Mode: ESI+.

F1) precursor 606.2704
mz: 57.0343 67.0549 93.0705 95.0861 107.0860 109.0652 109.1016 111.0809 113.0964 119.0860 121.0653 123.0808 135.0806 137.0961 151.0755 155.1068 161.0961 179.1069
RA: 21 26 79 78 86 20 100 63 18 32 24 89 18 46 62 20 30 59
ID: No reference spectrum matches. Ranked ion formulas (unconfirmed): C34H40NO9+, score 0.45. Fragments with one fitting formula: 155.1068 C9H15O2+, 151.0755 C9H11O2+, 137.0961 C9H13O+, 135.0806 C9H11O+, 123.0808 C8H11O+, 121.0653 C8H9O+, 119.0860 C9H11+, 113.0964 C7H13O+, 111.0809 C7H11O+, 109.1016 C8H13+, 109.0652 C7H9O+, 107.0860 C8H11+, 95.0861 C7H11+. It comes off at 798 s.

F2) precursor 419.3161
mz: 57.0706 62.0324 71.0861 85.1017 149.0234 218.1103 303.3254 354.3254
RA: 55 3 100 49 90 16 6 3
ion: [C4H9+] - [C5H11+] [C6H13+] [C8H5O3+] - - -
ID: Ion C26H43O4+, likely [M+H]+ of C26H42O4; structure open. It comes off at 897 s.
Possible structures for C26H42O4 [M+H]+ (probability): Diisononyl phthalate, CC(C)CCCCCCOC(=O)c1ccccc1C(=O)OCCCCCCC(C)C 0.30 | Bis(3,5,5-trimethylhexyl) phthalate, CC(CCOC(=O)c1ccccc1C(=O)OCCC(C)CC(C)(C)C)CC(C)(C)C 0.05 | bis(2,4-dimethylheptyl) benzene-1,2-dicarboxylate, CCCC(C)CC(C)COC(=O)c1ccccc1C(=O)OCC(C)CC(C)CCC 0.03 | something else 0.62

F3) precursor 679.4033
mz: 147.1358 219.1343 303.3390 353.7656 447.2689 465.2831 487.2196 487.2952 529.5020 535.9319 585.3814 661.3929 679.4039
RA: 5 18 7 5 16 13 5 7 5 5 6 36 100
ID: Ion formula probably C35H60NaO11+. It comes off at 795 s.

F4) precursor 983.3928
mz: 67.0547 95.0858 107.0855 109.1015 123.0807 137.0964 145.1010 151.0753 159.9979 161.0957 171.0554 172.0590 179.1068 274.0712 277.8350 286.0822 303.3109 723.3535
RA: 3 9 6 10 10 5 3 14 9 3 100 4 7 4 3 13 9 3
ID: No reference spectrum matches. Formula: undetermined. Fragments with one fitting formula: 123.0807 C8H11O+, 109.1015 C8H13+, 107.0855 C8H11+, 95.0858 C7H11+. It comes off at 798 s.

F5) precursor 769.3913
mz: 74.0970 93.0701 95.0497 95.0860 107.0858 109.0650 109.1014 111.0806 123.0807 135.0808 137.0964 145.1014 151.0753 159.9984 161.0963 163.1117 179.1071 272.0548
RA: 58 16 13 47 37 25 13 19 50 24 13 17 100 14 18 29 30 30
ion: [C4H12N+] [C7H9+] [C6H7O+] [C7H11+] [C8H11+] [C7H9O+] [C8H13+] [C7H11O+] [C8H11O+] [C9H11O+] [C9H13O+] [C11H13+] [C9H11O2+] - [C11H13O+] [C11H15O+] [C11H15O2+] [C14H10NO5+]
ID: [M+H]+ of C41H56N2O12; a weak lead is CCCNCc1c2c(O)c3c(O)c(C)c4c(c3c1O)C(=O)C(C)(OC=CC(OC)C(C)C(OC(C)=O)C(C)C(O)C(C)C(O)C(C)C=CC=C(C)C(=O)N2)O4 or something close to it. It comes off at 803 s.
Possible structures for C41H56N2O12 [M+H]+ (probability): CCN(CC)C(=O)COc1cc2c(O)c3c(O)c(C)c4c(c13)C(=O)C(C)(OC=CC(OC)C(C)C(O)C(C)C(O)C(C)C(O)C(C)C=CC=C(C)C(=O)N2)O4 0.29 | CCCNCc1c2c(O)c3c(O)c(C)c4c(c3c1O)C(=O)C(C)(OC=CC(OC)C(C)C(OC(C)=O)C(C)C(O)C(C)C(O)C(C)C=CC=C(C)C(=O)N2)O4 0.07 | something else 0.64

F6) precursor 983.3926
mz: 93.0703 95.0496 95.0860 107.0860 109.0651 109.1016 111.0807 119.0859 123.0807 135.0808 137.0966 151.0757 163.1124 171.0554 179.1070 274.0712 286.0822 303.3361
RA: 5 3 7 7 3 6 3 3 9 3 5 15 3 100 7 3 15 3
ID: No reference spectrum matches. Formula: undetermined. Fragments with one fitting formula: 151.0757 C9H11O2+, 137.0966 C9H13O+, 123.0807 C8H11O+, 109.1016 C8H13+, 107.0860 C8H11+, 95.0860 C7H11+. It comes off at 793 s.

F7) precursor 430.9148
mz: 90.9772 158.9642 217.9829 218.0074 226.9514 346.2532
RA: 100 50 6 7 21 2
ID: Reads as salt cluster ion (C6H6O12Na7+). It comes off at 885 s.

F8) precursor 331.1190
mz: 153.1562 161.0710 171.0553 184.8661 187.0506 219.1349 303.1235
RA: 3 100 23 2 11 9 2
ion: - [C9H9N2O+] [C10H7N2O+] - [C10H7N2O2+] - -
ID: Ion C19H15N4O2+, likely [M+H]+ of C19H14N4O2; structure open. Class: Quinolines and derivatives. It comes off at 858 s.
Possible structures for C19H14N4O2 [M+H]+ (probability): Oc1cccc2nc(NN=Cc3ccc(O)c4ncccc34)ccc12 (in silico) 0.14 | something else 0.86

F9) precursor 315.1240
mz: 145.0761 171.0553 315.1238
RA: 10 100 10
ion: [C9H9N2+] [C10H7N2O+] [precursor]
ID: Ion C19H15N4O+, likely [M+H]+ of C19H14N4O; structure open. It comes off at 863 s.
Possible structures for C19H14N4O [M+H]+ (probability): 1,3-di(quinolin-6-yl)urea, O=C(Nc1ccc2ncccc2c1)Nc1ccc2ncccc2c1 0.27 | 1,3-di(quinolin-8-yl)urea, O=C(Nc1cccc2cccnc12)Nc1cccc2cccnc12 0.07 | 1,3-di(isoquinolin-5-yl)urea, O=C(Nc1cccc2cnccc12)Nc1cccc2cnccc12 0.04 | 1,3-di(quinolin-5-yl)urea, O=C(Nc1cccc2ncccc12)Nc1cccc2ncccc12 0.03 | something else 0.59

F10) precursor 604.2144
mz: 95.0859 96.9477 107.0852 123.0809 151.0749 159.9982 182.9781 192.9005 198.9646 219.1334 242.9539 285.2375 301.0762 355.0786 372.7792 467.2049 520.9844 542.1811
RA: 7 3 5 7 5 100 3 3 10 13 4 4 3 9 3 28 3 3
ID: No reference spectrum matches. Formula: undetermined. Fragments with one fitting formula: 123.0809 C8H11O+, 107.0852 C8H11+, 95.0859 C7H11+. It comes off at 860 s.

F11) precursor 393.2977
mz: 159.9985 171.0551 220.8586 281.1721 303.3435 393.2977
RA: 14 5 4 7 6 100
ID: Ion formula probably C22H42NaO4+. It comes off at 812 s.

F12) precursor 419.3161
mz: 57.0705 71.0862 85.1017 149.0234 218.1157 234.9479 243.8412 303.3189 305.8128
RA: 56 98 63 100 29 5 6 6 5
ion: [C4H9+] [C5H11+] [C6H13+] [C8H5O3+] - - - - -
ID: Ion C26H43O4+, likely [M+H]+ of C26H42O4; structure open. Class: Benzene and substituted derivatives. It comes off at 887 s.
Possible structures for C26H42O4 [M+H]+ (probability): Diisononyl phthalate, CC(C)CCCCCCOC(=O)c1ccccc1C(=O)OCCCCCCC(C)C 0.30 | Bis(3,5,5-trimethylhexyl) phthalate, CC(CCOC(=O)c1ccccc1C(=O)OCCC(C)CC(C)(C)C)CC(C)(C)C 0.05 | bis(2,4-dimethylheptyl) benzene-1,2-dicarboxylate, CCCC(C)CC(C)COC(=O)c1ccccc1C(=O)OCC(C)CC(C)CCC 0.03 | something else 0.62

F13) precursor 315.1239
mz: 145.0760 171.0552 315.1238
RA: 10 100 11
ion: [C9H9N2+] [C10H7N2O+] [precursor]
ID: Ion C19H15N4O+, likely [M+H]+ of C19H14N4O; structure open. It comes off at 880 s.
Possible structures for C19H14N4O [M+H]+ (probability): 1,3-di(quinolin-6-yl)urea, O=C(Nc1ccc2ncccc2c1)Nc1ccc2ncccc2c1 0.27 | 1,3-di(quinolin-8-yl)urea, O=C(Nc1cccc2cccnc12)Nc1cccc2cccnc12 0.07 | 1,3-di(isoquinolin-5-yl)urea, O=C(Nc1cccc2cnccc12)Nc1cccc2cnccc12 0.04 | 1,3-di(quinolin-5-yl)urea, O=C(Nc1cccc2ncccc12)Nc1cccc2ncccc12 0.03 | something else 0.59

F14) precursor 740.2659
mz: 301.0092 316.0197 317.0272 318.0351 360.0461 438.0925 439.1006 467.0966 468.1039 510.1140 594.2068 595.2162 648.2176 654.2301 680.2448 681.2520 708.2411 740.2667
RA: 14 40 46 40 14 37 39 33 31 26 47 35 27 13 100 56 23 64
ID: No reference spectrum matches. Ranked ion formulas (unconfirmed): C36H42N3O14+, score 0.12. Neutral losses: CH4O to 708.2411, C2H4O2 to 680.2448. It comes off at 796 s.

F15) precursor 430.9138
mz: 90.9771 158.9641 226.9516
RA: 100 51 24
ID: Reads as salt cluster ion (C6H6O12Na7+). It comes off at 880 s.

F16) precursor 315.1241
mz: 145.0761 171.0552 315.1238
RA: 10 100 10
ion: [C9H9N2+] [C10H7N2O+] [precursor]
ID: Ion C19H15N4O+, likely [M+H]+ of C19H14N4O; structure open. It comes off at 814 s.
Possible structures for C19H14N4O [M+H]+ (probability): 1,3-di(quinolin-6-yl)urea, O=C(Nc1ccc2ncccc2c1)Nc1ccc2ncccc2c1 0.27 | 1,3-di(quinolin-8-yl)urea, O=C(Nc1cccc2cccnc12)Nc1cccc2cccnc12 0.07 | 1,3-di(isoquinolin-5-yl)urea, O=C(Nc1cccc2cnccc12)Nc1cccc2cnccc12 0.04 | 1,3-di(quinolin-5-yl)urea, O=C(Nc1cccc2ncccc12)Nc1cccc2ncccc12 0.03 | something else 0.59

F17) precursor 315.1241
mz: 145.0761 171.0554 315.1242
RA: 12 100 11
ion: [C9H9N2+] [C10H7N2O+] [precursor]
ID: Ion C19H15N4O+, likely [M+H]+ of C19H14N4O; structure open. It comes off at 891 s.
Possible structures for C19H14N4O [M+H]+ (probability): 1,3-di(quinolin-6-yl)urea, O=C(Nc1ccc2ncccc2c1)Nc1ccc2ncccc2c1 0.27 | 1,3-di(quinolin-8-yl)urea, O=C(Nc1cccc2cccnc12)Nc1cccc2cccnc12 0.07 | 1,3-di(isoquinolin-5-yl)urea, O=C(Nc1cccc2cnccc12)Nc1cccc2cnccc12 0.04 | 1,3-di(quinolin-5-yl)urea, O=C(Nc1cccc2ncccc12)Nc1cccc2ncccc12 0.03 | something else 0.59

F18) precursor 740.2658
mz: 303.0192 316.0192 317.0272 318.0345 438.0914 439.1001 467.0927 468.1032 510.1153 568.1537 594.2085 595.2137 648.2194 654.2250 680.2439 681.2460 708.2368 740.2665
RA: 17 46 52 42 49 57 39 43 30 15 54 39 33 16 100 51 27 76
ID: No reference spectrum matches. Formula: undetermined. Neutral losses: C2H4O2 to 680.2439, C6H10O4 to 594.2085. It comes off at 802 s.

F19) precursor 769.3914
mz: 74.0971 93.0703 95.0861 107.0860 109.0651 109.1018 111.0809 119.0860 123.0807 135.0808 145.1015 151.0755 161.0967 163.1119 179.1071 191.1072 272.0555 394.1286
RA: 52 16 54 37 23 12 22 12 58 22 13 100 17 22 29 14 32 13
ion: [C4H12N+] [C7H9+] [C7H11+] [C8H11+] [C7H9O+] [C8H13+] [C7H11O+] [C9H11+] [C8H11O+] [C9H11O+] [C11H13+] [C9H11O2+] [C11H13O+] [C11H15O+] [C11H15O2+] [C12H15O2+] [C14H10NO5+] [C22H20NO6+]
ID: [M+H]+ of C41H56N2O12; a weak lead is CCCNCc1c2c(O)c3c(O)c(C)c4c(c3c1O)C(=O)C(C)(OC=CC(OC)C(C)C(OC(C)=O)C(C)C(O)C(C)C(O)C(C)C=CC=C(C)C(=O)N2)O4 or something close to it. It comes off at 797 s.
Possible structures for C41H56N2O12 [M+H]+ (probability): CCN(CC)C(=O)COc1cc2c(O)c3c(O)c(C)c4c(c13)C(=O)C(C)(OC=CC(OC)C(C)C(O)C(C)C(O)C(C)C(O)C(C)C=CC=C(C)C(=O)N2)O4 0.29 | CCCNCc1c2c(O)c3c(O)c(C)c4c(c3c1O)C(=O)C(C)(OC=CC(OC)C(C)C(OC(C)=O)C(C)C(O)C(C)C(O)C(C)C=CC=C(C)C(=O)N2)O4 0.07 | something else 0.64

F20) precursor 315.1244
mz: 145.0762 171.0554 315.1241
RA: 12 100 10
ion: [C9H9N2+] [C10H7N2O+] [precursor]
ID: Ion C19H15N4O+, likely [M+H]+ of C19H14N4O; structure open. It comes off at 896 s.
Possible structures for C19H14N4O [M+H]+ (probability): 1,3-di(quinolin-6-yl)urea, O=C(Nc1ccc2ncccc2c1)Nc1ccc2ncccc2c1 0.27 | 1,3-di(quinolin-8-yl)urea, O=C(Nc1cccc2cccnc12)Nc1cccc2cccnc12 0.07 | 1,3-di(isoquinolin-5-yl)urea, O=C(Nc1cccc2cnccc12)Nc1cccc2cnccc12 0.04 | 1,3-di(quinolin-5-yl)urea, O=C(Nc1cccc2ncccc12)Nc1cccc2ncccc12 0.03 | something else 0.59

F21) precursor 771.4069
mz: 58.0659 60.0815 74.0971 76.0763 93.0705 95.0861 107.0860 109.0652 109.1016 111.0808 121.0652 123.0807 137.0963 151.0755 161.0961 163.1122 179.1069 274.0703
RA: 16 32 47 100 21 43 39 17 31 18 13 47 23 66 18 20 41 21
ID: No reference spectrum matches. Formula: undetermined. Fragments with one fitting formula: 163.1122 C11H15O+, 151.0755 C9H11O2+, 137.0963 C9H13O+, 123.0807 C8H11O+, 121.0652 C8H9O+, 111.0808 C7H11O+, 109.1016 C8H13+, 109.0652 C7H9O+, 107.0860 C8H11+, 95.0861 C7H11+. It comes off at 797 s.

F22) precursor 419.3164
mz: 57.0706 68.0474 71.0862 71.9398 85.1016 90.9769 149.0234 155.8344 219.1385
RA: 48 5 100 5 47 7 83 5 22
ion: [C4H9+] - [C5H11+] - [C6H13+] - [C8H5O3+] - [C14H19O2+]
ID: Ion C26H43O4+, likely [M+H]+ of C26H42O4; structure open. Class: Benzene and substituted derivatives. It comes off at 882 s.
Possible structures for C26H42O4 [M+H]+ (probability): Diisononyl phthalate, CC(C)CCCCCCOC(=O)c1ccccc1C(=O)OCCCCCCC(C)C 0.30 | Bis(3,5,5-trimethylhexyl) phthalate, CC(CCOC(=O)c1ccccc1C(=O)OCCC(C)CC(C)(C)C)CC(C)(C)C 0.05 | bis(2,4-dimethylheptyl) benzene-1,2-dicarboxylate, CCCC(C)CC(C)COC(=O)c1ccccc1C(=O)OCC(C)CC(C)CCC 0.03 | something else 0.62

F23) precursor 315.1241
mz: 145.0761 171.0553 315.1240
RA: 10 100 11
ion: [C9H9N2+] [C10H7N2O+] [precursor]
ID: Ion C19H15N4O+, likely [M+H]+ of C19H14N4O; structure open. It comes off at 830 s.
Possible structures for C19H14N4O [M+H]+ (probability): 1,3-di(quinolin-6-yl)urea, O=C(Nc1ccc2ncccc2c1)Nc1ccc2ncccc2c1 0.27 | 1,3-di(quinolin-8-yl)urea, O=C(Nc1cccc2cccnc12)Nc1cccc2cccnc12 0.07 | 1,3-di(isoquinolin-5-yl)urea, O=C(Nc1cccc2cnccc12)Nc1cccc2cnccc12 0.04 | 1,3-di(quinolin-5-yl)urea, O=C(Nc1cccc2ncccc12)Nc1cccc2ncccc12 0.03 | something else 0.59

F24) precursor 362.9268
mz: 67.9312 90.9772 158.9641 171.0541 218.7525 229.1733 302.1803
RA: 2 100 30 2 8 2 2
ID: Likely inorganic or metal-containing ion. It comes off at 886 s.

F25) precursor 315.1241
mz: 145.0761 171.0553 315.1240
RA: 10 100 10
ion: [C9H9N2+] [C10H7N2O+] [precursor]
ID: Ion C19H15N4O+, likely [M+H]+ of C19H14N4O; structure open. It comes off at 835 s.
Possible structures for C19H14N4O [M+H]+ (probability): 1,3-di(quinolin-6-yl)urea, O=C(Nc1ccc2ncccc2c1)Nc1ccc2ncccc2c1 0.27 | 1,3-di(quinolin-8-yl)urea, O=C(Nc1cccc2cccnc12)Nc1cccc2cccnc12 0.07 | 1,3-di(isoquinolin-5-yl)urea, O=C(Nc1cccc2cnccc12)Nc1cccc2cnccc12 0.04 | 1,3-di(quinolin-5-yl)urea, O=C(Nc1cccc2ncccc12)Nc1cccc2ncccc12 0.03 | something else 0.59

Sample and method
Mass spectrometer: Q Exactive HF
Preparation in this study: Mixture of known natural product standards analysed on a Q Exactive HF with DDA MS/MS or all-ion fragmentation.
Run details: method: data dependent acquisition MS/MS (DDA), Q Exactive HF; material: mixture of known natural products; run type: standard
Study: DDA MS/MS and AIF of a mixture of known Natural Products.
Tags: DDA, AIF, Natural Products
Accession: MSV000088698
